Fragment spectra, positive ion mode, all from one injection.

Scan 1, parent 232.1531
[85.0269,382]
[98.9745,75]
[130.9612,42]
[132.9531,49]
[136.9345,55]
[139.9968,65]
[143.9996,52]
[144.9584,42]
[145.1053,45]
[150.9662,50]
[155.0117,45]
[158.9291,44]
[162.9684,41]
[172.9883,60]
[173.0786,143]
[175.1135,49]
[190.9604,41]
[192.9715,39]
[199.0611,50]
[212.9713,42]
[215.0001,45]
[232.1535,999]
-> Best ion formula, uncertain: C11H22NO4+. RT = 48 s

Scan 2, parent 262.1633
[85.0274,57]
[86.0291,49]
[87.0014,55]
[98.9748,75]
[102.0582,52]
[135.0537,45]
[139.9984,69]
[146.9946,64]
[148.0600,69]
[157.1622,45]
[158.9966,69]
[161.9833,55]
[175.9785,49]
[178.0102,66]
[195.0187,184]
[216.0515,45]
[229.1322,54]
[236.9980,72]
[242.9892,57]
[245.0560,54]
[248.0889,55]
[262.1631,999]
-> Best ion formula, uncertain: C12H24NO5+. The call may need more than this one scan. RT = 53 s

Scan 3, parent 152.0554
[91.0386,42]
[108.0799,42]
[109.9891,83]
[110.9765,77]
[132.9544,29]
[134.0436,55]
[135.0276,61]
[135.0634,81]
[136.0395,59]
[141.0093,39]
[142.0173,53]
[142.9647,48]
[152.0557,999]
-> Best ion formula, uncertain: C5H6N5O+. This scan alone may not settle the call. RT = 60 s

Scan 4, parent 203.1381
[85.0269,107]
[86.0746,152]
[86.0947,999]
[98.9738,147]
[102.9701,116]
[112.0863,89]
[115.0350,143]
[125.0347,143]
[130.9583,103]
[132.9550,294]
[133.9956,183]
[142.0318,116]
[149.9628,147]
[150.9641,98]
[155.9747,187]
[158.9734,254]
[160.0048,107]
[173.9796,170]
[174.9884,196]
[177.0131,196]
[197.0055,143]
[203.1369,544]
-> Best ion formula, uncertain: C9H19N2O3+. The call may need more than this one scan. Some main peaks are unassigned, so the spectrum may be mixed. RT = 60 s

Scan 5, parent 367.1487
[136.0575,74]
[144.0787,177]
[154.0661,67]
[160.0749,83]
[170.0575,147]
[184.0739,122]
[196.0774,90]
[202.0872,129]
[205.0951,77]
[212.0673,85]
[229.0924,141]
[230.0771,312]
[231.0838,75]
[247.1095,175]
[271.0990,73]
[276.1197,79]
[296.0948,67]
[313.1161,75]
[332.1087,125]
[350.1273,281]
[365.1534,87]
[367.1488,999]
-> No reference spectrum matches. No formula scored well. Precursor loses H2O + NH3 to 332.1087, 3 H2O to 313.1161, C6H10O5 to 205.0951. RT = 76 s

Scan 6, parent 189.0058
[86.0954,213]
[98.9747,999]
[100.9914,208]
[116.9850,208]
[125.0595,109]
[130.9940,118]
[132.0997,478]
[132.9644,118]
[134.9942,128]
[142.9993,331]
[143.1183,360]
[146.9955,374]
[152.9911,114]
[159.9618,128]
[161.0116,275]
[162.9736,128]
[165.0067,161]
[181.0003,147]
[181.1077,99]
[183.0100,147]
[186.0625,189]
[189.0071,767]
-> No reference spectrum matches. No formula scored well. Precursor loses C2H2O to 146.9955, CH2O2 to 142.9993. RT = 81 s

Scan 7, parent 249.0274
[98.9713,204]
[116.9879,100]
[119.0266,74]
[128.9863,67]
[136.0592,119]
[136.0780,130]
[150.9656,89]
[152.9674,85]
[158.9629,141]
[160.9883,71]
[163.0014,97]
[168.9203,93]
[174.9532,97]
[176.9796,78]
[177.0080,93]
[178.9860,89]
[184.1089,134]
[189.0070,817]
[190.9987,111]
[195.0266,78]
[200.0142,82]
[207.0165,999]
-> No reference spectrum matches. No formula scored well. Precursor loses C2H2O to 207.0165, C2H4O2 to 189.0070. RT = 84 s

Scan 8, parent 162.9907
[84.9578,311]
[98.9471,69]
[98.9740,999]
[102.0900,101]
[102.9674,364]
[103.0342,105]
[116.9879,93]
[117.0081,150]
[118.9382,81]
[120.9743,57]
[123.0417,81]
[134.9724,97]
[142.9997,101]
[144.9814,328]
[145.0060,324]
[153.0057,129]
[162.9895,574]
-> Reads as inorganic or metal-containing ion. RT = 89 s

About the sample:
Species: Mus musculus
Acquired on: Bruker impact HD (Q-TOF)
Run details: time: embryonic day 15.5
Dataset: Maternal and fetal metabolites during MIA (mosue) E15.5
Tags: pregnancy, microbiome, fetomaternal, E15.5
MassIVE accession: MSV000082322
